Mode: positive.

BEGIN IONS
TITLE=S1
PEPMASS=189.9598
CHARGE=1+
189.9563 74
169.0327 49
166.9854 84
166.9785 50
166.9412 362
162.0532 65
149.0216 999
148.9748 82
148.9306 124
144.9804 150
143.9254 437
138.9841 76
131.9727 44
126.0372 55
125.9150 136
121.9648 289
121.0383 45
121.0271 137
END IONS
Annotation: Likely inorganic or metal-containing ion. Confidence 0.80. Retention time: 150 s.

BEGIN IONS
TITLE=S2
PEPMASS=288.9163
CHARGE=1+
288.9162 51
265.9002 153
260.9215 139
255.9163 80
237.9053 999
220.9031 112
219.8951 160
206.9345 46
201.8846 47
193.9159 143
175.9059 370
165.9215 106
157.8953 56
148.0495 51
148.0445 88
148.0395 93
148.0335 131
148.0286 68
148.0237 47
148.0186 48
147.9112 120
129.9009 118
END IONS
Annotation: Likely inorganic or metal-containing ion. Confidence 0.80. Retention time: 150 s.

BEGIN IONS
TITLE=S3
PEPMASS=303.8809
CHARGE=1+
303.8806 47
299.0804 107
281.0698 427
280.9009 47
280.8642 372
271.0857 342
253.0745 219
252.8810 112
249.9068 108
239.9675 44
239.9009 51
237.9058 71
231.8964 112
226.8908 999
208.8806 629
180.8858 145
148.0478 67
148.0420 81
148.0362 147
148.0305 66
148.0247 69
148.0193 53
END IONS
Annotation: Likely inorganic or metal-containing ion. This scan alone may not settle the call. Confidence 0.78. Retention time: 152 s.

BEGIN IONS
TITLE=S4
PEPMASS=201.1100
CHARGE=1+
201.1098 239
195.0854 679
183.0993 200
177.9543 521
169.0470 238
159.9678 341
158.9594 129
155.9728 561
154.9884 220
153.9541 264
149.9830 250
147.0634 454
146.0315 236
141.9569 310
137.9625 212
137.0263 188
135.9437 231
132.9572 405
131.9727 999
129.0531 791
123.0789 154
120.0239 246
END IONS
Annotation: The ion is C10H17O4+. This scan alone may not settle the call. Much of the strong signal is not assigned to this ion. Retention time: 153 s.

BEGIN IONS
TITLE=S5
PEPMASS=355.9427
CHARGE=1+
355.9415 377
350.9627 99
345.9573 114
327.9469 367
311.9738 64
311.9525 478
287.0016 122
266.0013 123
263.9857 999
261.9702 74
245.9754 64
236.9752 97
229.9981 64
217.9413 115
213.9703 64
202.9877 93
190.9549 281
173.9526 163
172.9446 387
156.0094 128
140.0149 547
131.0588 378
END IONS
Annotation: Mass differences fit CO to 327.9469, CO2 to 311.9525. Retention time: 156 s.

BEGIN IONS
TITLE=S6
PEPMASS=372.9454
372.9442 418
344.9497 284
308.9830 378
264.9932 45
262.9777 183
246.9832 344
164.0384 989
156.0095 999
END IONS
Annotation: Mass differences fit CO to 344.9497. Ranked ion formulas (unconfirmed): C12H10BrN2O5S+ 0.38. Retention time: 159 s.

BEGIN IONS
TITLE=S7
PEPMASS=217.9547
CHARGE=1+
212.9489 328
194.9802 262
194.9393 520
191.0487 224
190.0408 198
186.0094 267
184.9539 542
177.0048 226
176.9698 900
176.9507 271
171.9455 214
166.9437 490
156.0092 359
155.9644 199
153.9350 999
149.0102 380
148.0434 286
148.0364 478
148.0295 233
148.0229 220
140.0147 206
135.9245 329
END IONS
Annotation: Likely inorganic or metal-containing ion. Confidence 0.80. Retention time: 161 s.

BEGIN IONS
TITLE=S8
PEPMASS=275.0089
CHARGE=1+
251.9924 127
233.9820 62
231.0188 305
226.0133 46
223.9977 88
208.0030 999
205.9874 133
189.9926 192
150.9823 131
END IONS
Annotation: Mass differences fit CO2 to 231.0188. Retention time: 169 s.

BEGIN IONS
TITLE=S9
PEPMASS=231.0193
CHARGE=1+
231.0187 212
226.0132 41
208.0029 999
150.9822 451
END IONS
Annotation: Reads as iron adduct ion (FeC10H11N2O+). Confidence 0.68. Retention time: 170 s.

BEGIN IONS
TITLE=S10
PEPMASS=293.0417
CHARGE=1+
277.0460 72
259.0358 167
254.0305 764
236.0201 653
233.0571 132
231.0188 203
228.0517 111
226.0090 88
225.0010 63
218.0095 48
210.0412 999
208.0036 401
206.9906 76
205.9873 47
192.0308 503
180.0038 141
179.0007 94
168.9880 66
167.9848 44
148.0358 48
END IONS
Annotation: Reads as calcium adduct ion (CaC11H13N2O5+). Confidence 0.75. Retention time: 171 s.

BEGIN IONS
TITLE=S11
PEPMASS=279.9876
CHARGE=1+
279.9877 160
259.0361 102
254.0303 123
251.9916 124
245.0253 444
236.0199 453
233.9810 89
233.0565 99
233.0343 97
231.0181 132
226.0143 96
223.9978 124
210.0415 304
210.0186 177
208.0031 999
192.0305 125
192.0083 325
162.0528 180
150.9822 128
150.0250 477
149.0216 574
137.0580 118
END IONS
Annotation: Mass differences fit CO to 251.9916. Retention time: 172 s.

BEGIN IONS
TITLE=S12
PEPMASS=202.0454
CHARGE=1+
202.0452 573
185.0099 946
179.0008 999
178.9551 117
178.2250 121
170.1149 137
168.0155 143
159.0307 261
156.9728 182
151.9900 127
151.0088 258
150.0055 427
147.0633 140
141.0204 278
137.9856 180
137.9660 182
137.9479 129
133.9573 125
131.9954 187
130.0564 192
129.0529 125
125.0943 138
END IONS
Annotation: The ion is C9H9NNaO3+. Another ion of the same compound would help confirm this. Retention time: 172 s.

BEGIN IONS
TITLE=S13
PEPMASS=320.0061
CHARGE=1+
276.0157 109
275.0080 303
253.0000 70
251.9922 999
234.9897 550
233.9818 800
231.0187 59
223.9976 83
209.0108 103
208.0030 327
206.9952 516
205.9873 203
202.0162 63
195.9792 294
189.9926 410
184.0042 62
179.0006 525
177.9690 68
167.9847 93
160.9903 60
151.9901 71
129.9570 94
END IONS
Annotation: Reads as iron adduct ion (FeC12H12N2O5+). Confidence 0.77. Retention time: 173 s.

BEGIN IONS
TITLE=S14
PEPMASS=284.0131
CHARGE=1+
284.0124 999 precursor
184.0040 826 C7H6NO3S+ loss of C3H4N2S
168.0094 76 C7H6NO2S+ loss of C3H4N2OS
148.0488 250
138.0534 41 C7H8NO2+ loss of C3H2N2OS2
136.0377 165 C7H6NO2+ loss of C3H4N2OS2
120.0430 192 C7H6NO+ loss of C3H4N2O2S2
END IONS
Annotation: Likely N-[4-(1,3-thiazol-2-ylsulfamoyl)phenyl]formamide, O=CNc1ccc(S(=O)(=O)Nc2nccs2)cc1 (C10H9N3O3S2, [M+H]+). Likely class: Benzene and substituted derivatives. Confidence 0.72. Retention time: 175 s.
Structure candidates for C10H9N3O3S2 [M+H]+, most likely first: N-[4-(1,3-thiazol-2-ylsulfamoyl)phenyl]formamide, O=CNc1ccc(S(=O)(=O)Nc2nccs2)cc1 (72%); none of these (28%)

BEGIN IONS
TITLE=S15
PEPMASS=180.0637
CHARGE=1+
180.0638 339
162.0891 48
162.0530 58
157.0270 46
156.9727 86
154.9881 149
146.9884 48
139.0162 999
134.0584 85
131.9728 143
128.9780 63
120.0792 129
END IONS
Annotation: The ion is C9H10NO3+. This scan alone may not settle the call. Retention time: 176 s.

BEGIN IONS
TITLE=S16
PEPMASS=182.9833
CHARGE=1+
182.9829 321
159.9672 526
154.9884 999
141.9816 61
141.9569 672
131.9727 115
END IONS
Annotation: Likely inorganic or metal-containing ion. Confidence 0.80. Retention time: 180 s.

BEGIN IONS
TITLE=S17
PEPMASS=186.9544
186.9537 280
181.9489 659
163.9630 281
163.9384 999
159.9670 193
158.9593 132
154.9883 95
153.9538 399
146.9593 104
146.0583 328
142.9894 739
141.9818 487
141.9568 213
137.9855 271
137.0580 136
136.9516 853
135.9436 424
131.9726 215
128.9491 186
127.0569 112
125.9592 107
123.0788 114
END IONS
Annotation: Likely inorganic or metal-containing ion. Confidence 0.80. Retention time: 180 s.

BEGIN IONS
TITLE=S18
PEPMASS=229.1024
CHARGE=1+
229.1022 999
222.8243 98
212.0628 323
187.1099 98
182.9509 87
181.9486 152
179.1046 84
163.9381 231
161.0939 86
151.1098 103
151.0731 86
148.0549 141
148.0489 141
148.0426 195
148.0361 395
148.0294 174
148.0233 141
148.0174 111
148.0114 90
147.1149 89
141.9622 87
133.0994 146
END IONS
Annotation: Unknown. Retention time: 185 s.

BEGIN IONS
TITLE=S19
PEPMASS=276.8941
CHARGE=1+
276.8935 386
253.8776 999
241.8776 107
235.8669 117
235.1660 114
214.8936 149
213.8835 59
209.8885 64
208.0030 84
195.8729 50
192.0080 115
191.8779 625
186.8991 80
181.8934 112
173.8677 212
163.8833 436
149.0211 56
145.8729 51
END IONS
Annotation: Likely inorganic or metal-containing ion. Confidence 0.80. Retention time: 188 s.

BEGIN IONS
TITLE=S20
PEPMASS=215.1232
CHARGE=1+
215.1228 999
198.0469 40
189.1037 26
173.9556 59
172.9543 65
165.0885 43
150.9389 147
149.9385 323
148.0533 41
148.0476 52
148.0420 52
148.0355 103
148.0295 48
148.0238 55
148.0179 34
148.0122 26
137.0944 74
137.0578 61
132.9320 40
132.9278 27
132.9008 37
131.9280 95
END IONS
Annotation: Unassigned. Retention time: 188 s.

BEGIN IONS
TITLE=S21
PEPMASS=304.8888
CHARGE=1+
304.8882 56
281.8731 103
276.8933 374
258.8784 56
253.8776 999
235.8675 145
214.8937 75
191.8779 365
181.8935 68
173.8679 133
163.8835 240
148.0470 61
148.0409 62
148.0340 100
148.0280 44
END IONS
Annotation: Likely inorganic or metal-containing ion. Confidence 0.80. Retention time: 190 s.

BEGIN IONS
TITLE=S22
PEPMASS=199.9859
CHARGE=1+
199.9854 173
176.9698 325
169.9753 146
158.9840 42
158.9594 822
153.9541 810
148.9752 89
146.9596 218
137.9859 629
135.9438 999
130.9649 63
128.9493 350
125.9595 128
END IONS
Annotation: Likely inorganic or metal-containing ion. Confidence 0.80. Retention time: 198 s.

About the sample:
Mass spectrometer: Orbitrap Fusion
Preparation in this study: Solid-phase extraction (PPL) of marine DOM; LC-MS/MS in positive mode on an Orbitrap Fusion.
This injection: run type: pooled QC; method: positive mode MS2, Orbitrap Fusion
Dataset: DOM Interlab-LCMS 2021 - lab20
Tags: DOM, Inter-Lab study
